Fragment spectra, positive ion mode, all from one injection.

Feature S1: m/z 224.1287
58.0653 23 [C3H8N+]
60.0809 15 [C3H10N+]
79.0544 15 [C6H7+]
84.9598 4
93.0701 42 [C7H9+]
119.0491 4
121.0650 42 [C8H9O+]
122.0685 3
132.9590 6
137.9646 8
155.9751 34
156.9837 20
159.9460 5
165.0551 90 [C9H9O3+]
166.0583 8
174.9938 7
177.9569 29
178.9571 3
178.9906 3
182.9036 4
182.9630 3
190.9893 7
200.9732 28
201.9741 4
218.9115 7
218.9842 42
219.9857 11
224.1288 100 [precursor]
Result: Composition C12H18NO3+; not identified further. A better scan would help confirm this. The spectrum may be mixed. Observed at 0.7 min. Collision energy 30.

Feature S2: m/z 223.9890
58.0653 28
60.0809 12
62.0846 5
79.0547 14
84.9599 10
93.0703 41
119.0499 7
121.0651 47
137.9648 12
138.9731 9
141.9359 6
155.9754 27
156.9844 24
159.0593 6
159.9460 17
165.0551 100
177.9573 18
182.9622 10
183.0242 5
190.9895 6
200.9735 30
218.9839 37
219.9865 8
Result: Likely inorganic or metal-containing ion. A better scan would help confirm this. The spectrum may be mixed. Observed at 0.7 min. Collision energy 30.

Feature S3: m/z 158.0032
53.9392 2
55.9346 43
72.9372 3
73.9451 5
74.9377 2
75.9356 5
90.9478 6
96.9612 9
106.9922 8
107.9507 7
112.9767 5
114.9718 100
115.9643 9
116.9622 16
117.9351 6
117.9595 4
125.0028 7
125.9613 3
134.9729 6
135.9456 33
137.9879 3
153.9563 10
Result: Likely inorganic or metal-containing ion. The spectrum may be mixed. Observed at 0.7 min. Collision energy 30.

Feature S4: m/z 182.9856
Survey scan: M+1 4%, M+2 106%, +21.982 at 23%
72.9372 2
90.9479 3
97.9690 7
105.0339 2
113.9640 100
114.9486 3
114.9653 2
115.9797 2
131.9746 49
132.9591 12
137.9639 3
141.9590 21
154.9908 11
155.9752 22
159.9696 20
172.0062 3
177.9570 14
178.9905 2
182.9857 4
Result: Likely inorganic or metal-containing ion. Observed at 0.7 min. Collision energy 30.

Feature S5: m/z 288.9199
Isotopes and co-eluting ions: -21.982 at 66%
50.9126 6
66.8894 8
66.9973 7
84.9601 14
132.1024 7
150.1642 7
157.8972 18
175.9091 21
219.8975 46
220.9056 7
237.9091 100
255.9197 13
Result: Likely inorganic or metal-containing ion. Observed at 0.7 min. Collision energy 30.

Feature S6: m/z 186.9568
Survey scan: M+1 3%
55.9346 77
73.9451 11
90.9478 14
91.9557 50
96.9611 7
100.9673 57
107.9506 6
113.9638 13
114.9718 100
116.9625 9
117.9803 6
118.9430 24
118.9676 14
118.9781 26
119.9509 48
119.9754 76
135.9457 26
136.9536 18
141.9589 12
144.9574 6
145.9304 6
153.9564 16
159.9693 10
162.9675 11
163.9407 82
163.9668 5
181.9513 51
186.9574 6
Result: Likely inorganic or metal-containing ion. Observed at 0.7 min. Collision energy 30.

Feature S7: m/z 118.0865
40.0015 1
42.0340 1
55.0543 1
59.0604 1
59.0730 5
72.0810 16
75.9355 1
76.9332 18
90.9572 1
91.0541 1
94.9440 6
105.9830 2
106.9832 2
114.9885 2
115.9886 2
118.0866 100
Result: Composition C5H12NO2+; not identified further. The spectrum may be mixed. Observed at 0.7 min. Collision energy 30.

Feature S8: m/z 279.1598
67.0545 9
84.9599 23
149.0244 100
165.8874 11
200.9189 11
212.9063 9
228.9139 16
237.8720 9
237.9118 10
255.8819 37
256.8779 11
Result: Ion C16H23O4+, likely [M+H]+ of C16H22O4; structure open. The spectrum may be mixed. Observed at 0.7 min. Collision energy 30.

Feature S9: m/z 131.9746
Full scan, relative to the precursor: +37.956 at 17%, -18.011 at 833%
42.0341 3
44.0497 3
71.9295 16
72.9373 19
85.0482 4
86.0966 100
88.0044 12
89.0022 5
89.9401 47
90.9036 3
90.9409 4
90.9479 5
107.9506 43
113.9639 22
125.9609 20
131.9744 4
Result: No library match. No confident formula. Mass differences fit H2O to 113.9639. Observed at 0.7 min. Collision energy 30.

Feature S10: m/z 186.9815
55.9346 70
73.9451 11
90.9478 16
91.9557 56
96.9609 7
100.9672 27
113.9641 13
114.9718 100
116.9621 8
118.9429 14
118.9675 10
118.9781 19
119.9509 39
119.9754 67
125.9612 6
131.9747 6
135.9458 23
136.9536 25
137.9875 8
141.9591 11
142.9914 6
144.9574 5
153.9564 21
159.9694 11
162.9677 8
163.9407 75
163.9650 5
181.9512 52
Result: Likely inorganic or metal-containing ion. The spectrum may be mixed. Observed at 0.7 min. Collision energy 30.

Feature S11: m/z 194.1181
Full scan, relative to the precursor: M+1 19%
45.0335 5 [C2H5O+]
58.0654 31 [C3H8N+]
89.0597 6
135.0443 75 [C8H7O2+]
170.9737 7
194.1180 100 [precursor]
Result: [M]+ of C11H16NO2; best candidate, uncertain: (4-carboxyphenyl)methyl-trimethylazanium, C[N+](C)(C)Cc1ccc(C(=O)O)cc1. Observed at 0.7 min. Collision energy 30.
Candidates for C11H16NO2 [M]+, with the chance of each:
  (4-carboxyphenyl)methyl-trimethylazanium, C[N+](C)(C)Cc1ccc(C(=O)O)cc1 (0.57)
  (3-carboxyphenyl)methyl-trimethylazanium, C[N+](C)(C)Cc1cccc(C(=O)O)c1 (0.06)
  not listed (0.37)

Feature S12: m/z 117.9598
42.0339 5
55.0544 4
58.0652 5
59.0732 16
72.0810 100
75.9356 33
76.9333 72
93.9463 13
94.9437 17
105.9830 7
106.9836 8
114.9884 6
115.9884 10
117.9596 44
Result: Likely inorganic or metal-containing ion. A better scan would help confirm this. The spectrum may be mixed. Observed at 0.7 min. Collision energy 30.

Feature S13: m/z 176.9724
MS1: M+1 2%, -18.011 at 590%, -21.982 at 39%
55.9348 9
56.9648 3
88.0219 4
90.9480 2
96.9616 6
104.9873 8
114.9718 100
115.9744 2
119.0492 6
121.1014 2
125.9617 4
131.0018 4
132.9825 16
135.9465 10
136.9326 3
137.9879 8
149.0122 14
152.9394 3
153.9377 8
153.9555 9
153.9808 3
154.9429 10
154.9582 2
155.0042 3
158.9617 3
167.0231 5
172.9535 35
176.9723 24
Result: Likely inorganic or metal-containing ion. Observed at 0.7 min. Collision energy 30.

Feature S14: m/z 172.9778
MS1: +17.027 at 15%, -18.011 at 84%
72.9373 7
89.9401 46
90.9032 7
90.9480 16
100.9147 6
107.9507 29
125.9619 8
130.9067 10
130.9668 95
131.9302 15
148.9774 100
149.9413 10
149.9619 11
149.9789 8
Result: Likely inorganic or metal-containing ion. Observed at 0.7 min. Collision energy 30.

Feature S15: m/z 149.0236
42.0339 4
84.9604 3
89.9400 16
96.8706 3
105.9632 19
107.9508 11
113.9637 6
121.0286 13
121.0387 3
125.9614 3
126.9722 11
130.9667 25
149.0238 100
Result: Composition C8H5O3+; not identified further. Possibly formed in the source. The spectrum may be mixed. Observed at 0.7 min. Collision energy 30.

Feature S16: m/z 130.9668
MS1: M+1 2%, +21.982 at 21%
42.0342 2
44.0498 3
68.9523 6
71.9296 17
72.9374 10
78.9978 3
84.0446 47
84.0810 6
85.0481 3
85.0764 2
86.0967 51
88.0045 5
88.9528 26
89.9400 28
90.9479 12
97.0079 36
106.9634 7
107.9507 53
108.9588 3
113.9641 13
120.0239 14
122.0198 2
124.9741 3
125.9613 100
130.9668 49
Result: Likely iron adduct ion: FeC2H5NO2+. Observed at 0.7 min. Collision energy 30.

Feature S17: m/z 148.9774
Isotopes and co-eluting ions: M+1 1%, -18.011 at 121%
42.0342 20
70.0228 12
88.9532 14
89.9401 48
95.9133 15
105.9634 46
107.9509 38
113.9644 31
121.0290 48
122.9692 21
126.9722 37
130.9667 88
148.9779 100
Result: Likely inorganic or metal-containing ion. Observed at 0.7 min. Collision energy 30.

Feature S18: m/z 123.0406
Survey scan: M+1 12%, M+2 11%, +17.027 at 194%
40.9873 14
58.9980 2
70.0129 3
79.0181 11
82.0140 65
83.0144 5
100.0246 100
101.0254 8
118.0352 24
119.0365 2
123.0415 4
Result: Likely magnesium adduct ion: MgC4H7N2O+. Observed at 0.7 min. Collision energy 30.

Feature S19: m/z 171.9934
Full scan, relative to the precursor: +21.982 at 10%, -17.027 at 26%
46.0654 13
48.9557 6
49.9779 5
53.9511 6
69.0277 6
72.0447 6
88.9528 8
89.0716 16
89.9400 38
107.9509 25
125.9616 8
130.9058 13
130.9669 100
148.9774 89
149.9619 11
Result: Likely inorganic or metal-containing ion. Observed at 0.7 min. Collision energy 30.

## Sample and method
MS platform: Thermo Orbitrap Exploris 120
Strain: isolate GR1
Group: thermophile
Treatment: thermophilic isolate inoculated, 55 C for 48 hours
Method: positive ion mode
Material: sterilized milk culture
Sample: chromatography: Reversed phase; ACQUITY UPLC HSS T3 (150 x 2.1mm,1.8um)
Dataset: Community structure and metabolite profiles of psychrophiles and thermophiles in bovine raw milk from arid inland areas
